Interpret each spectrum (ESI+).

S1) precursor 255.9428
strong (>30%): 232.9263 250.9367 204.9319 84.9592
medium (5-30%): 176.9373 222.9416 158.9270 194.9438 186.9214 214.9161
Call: Likely inorganic or metal-containing ion. (p = 0.80). It comes off at 0.4 min.

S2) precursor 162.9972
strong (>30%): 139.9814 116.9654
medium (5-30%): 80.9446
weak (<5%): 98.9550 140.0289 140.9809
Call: Likely inorganic or metal-containing ion. (p = 0.80). It comes off at 0.4 min.

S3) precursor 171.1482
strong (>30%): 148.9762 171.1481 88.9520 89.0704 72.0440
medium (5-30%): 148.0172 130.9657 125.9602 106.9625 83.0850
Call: Likely formula C9H18N2O ([M+H]+, ion C9H19N2O+). Some main peaks are unassigned, so the spectrum may be mixed. It comes off at 0.4 min.

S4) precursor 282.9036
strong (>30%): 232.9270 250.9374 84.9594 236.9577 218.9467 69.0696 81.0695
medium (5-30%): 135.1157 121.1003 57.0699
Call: Likely inorganic or metal-containing ion. A better scan would help confirm this. (p = 0.78). It comes off at 0.4 min.

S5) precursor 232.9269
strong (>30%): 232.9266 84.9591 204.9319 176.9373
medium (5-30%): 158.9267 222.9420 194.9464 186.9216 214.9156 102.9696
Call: Likely inorganic or metal-containing ion. (p = 0.80). It comes off at 0.4 min.

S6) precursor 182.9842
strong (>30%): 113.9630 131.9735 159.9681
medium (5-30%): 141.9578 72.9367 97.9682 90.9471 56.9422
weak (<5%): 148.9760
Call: Likely inorganic or metal-containing ion. (p = 0.80). It comes off at 0.4 min.

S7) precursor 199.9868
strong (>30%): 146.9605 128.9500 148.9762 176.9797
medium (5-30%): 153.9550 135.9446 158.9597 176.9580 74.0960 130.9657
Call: Likely inorganic or metal-containing ion. (p = 0.80). It comes off at 0.5 min.

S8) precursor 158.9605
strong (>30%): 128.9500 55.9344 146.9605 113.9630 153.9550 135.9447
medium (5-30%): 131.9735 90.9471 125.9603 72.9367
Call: Likely inorganic or metal-containing ion. (p = 0.80). It comes off at 0.5 min.

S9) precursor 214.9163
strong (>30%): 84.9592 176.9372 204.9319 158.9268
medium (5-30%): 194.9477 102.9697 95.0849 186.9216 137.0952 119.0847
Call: Likely inorganic or metal-containing ion. (p = 0.80). It comes off at 0.5 min.

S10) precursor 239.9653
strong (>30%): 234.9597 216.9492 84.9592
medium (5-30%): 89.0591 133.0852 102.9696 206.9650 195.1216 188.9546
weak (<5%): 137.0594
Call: Reads as calcium adduct ion (CaC3H6NO9+). (p = 0.56). It comes off at 0.5 min.

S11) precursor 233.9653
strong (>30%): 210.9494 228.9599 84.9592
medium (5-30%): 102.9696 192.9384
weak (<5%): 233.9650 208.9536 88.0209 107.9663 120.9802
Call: Likely inorganic or metal-containing ion. (p = 0.80). It comes off at 0.5 min.

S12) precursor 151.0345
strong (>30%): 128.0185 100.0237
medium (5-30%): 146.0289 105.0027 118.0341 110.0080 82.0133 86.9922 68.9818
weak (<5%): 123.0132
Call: Reads as magnesium adduct ion (MgC5H7N2O2+). (p = 0.79). It comes off at 0.5 min.

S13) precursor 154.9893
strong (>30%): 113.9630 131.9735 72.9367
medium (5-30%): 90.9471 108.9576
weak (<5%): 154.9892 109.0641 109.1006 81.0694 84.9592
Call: Likely inorganic or metal-containing ion. (p = 0.80). It comes off at 0.5 min.

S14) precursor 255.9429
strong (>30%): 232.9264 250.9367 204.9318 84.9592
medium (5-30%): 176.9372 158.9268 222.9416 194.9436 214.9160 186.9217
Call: Likely inorganic or metal-containing ion. (p = 0.80). It comes off at 0.5 min.

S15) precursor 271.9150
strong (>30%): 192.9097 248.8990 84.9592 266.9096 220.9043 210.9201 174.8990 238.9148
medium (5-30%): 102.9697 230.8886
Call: Likely inorganic or metal-containing ion. (p = 0.80). It comes off at 0.5 min.

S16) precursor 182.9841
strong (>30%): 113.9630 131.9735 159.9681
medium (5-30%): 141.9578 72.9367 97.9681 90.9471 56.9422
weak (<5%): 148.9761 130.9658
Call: Likely inorganic or metal-containing ion. (p = 0.80). It comes off at 0.5 min.

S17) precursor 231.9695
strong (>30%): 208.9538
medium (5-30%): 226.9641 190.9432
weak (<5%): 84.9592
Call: Likely inorganic or metal-containing ion. (p = 0.80). It comes off at 0.5 min.

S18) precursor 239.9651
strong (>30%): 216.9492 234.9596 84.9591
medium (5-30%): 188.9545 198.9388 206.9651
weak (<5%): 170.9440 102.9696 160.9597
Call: Likely inorganic or metal-containing ion. (p = 0.80). It comes off at 0.6 min.

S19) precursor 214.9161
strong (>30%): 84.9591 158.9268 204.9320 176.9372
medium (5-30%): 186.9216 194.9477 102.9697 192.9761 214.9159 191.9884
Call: Likely inorganic or metal-containing ion. (p = 0.80). It comes off at 0.6 min.

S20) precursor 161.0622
strong (>30%): 99.0435 [C5H7O2+ loss of C2H6S] 161.0621 [C7H13O2S+ precursor] 71.0488 [C4H7O+ loss of C3H6OS]
medium (5-30%): 61.0105 [C2H5S+]
weak (<5%): 102.0544
Call: Best ion formula, uncertain: C7H13O2S+. (p = 0.84). It comes off at 0.7 min.
Possible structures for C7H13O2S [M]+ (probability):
  [(E)-4-methoxy-4-oxobut-2-enyl]-dimethylsulfanium, COC(=O)C=CC[S+](C)C: 10%
  C=C(C[S+](C)C)C(=O)OC (in silico): 5%
  CC(=O)C(=O)CC[S+](C)C (in silico): 4%
  none of these: 81%

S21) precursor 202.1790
strong (>30%): 202.1790 [C11H24NO2+ precursor] 102.0908 [C5H12NO+]
medium (5-30%): 62.0599 [C2H8NO+]
weak (<5%): 85.0644 [C5H9O+] 123.1161 [C9H15+ loss of C2H9NO2] 146.1169 [C7H16NO2+ loss of C4H8]
Call: Likely 4-Hydroxy-1-(2-hydroxyethyl)-2,2,6,6-tetramethylpiperidine, CC1(C)CC(O)CC(C)(C)N1CCO (C11H23NO2, [M+H]+). Likely class: Piperidines. (p = 0.78). It comes off at 0.7 min.
Possible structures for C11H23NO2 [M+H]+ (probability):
  4-Hydroxy-1-(2-hydroxyethyl)-2,2,6,6-tetramethylpiperidine, CC1(C)CC(O)CC(C)(C)N1CCO: 78%
  1-(2-hydroxyethyl)-2,2,5,6-tetramethylpiperidin-4-ol, CC1C(O)CC(C)(C)N(CCO)C1C: 4%
  1-(2-hydroxyethyl)-2,2,5,5-tetramethylpiperidin-4-ol, CC1(C)CN(CCO)C(C)(C)CC1O: 4%
  none of these: 14%

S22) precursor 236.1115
strong (>30%): 138.0542 [C7H8NO2+ loss of C2H10O4] 126.0542 [C6H8NO2+] 144.0647 [C6H10NO3+ loss of C3H8O3] 168.0646 [C8H10NO3+ loss of CH8O3] 204.0855 [C8H14NO5+ loss of CH4O] 186.0750 [C8H12NO4+ loss of CH6O2]
medium (5-30%): 84.0439 [C4H6NO+] 101.0227 [C4H5O3+] 98.0595 [C5H8NO+] 175.0591 [C7H11O5+ loss of C2H7NO]
Call: Likely Methyl 2-acetamido-2-deoxy-glucopyranoside, COC1OC(CO)C(O)C(O)C1NC(C)=O or a close isomer (C9H17NO6, [M+H]+). Likely class: Organooxygen compounds. (p = 0.76). It comes off at 0.7 min.

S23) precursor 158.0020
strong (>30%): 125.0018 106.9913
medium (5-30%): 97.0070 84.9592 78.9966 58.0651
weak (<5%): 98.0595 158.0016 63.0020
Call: Reads as calcium adduct ion (CaC6H4N3+). (p = 0.67). It comes off at 0.7 min.

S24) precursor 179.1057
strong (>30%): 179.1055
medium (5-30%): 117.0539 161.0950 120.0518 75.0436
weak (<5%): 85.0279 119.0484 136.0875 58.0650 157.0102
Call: Likely formula C11H14O2 ([M+H]+, ion C11H15O2+). It comes off at 0.7 min.

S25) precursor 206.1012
strong (>30%): 174.1115 128.0699 [C6H10NO2+ loss of C2H6O3] 170.0803 [C8H12NO3+ loss of 2 H2O] 126.0543 [C6H8NO2+ loss of C2H8O3] 114.0544 [C5H8NO2+ loss of C3H8O3] 156.0646 [C7H10NO3+ loss of CH6O2] 88.0752 [C4H10NO+] 97.0279 [C5H5O2+] 111.0435 [C6H7O2+ loss of C2H9NO3] 188.0908 [C8H14NO4+ loss of H2O]
Call: The ion is C8H16NO5+. (p = 1.00). It comes off at 0.8 min.

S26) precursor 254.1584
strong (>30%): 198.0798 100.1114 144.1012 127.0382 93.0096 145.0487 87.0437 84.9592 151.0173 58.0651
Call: Best ion formula, uncertain: C10H24NO6+. This ion alone may not settle the call. It comes off at 0.8 min.

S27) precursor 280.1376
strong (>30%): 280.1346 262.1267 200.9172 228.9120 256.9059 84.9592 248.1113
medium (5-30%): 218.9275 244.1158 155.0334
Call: Precursor loses H2O to 262.1267, CH4O to 248.1113, 2 H2O to 244.1158. It comes off at 0.8 min.

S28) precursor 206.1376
strong (>30%): 206.1371 [C9H20NO4+ precursor] 170.0802 128.0699 [C6H10NO2+ loss of C3H10O2] 111.0434 [C6H7O2+ loss of C3H13NO2]
medium (5-30%): 126.0543 [C6H8NO2+ loss of C3H12O2] 188.0907 84.0439 [C4H6NO+] 60.0443 [C2H6NO+] 85.0279 [C4H5O2+] 83.0487 [C5H7O+]
Call: The ion is C9H20NO4+. (p = 1.00). It comes off at 0.8 min.

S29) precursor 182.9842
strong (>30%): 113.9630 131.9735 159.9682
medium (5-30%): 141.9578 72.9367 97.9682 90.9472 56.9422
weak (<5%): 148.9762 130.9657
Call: Likely inorganic or metal-containing ion. (p = 0.80). It comes off at 0.8 min.

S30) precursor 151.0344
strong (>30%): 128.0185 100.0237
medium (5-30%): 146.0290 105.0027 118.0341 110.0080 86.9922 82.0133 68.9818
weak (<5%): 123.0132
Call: Reads as magnesium adduct ion (MgC5H7N2O2+). (p = 0.79). It comes off at 0.8 min.

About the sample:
Source given for the study: environmental samples
Study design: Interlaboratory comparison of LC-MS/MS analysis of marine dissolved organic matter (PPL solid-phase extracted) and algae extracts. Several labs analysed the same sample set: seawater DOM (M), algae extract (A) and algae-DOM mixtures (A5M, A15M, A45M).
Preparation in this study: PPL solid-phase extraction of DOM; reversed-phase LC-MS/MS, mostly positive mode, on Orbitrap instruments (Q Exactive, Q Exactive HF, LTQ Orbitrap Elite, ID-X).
Material: algae extract 15% in marine DOM
Method: laboratory 30
Extract: PPL solid-phase extraction
Data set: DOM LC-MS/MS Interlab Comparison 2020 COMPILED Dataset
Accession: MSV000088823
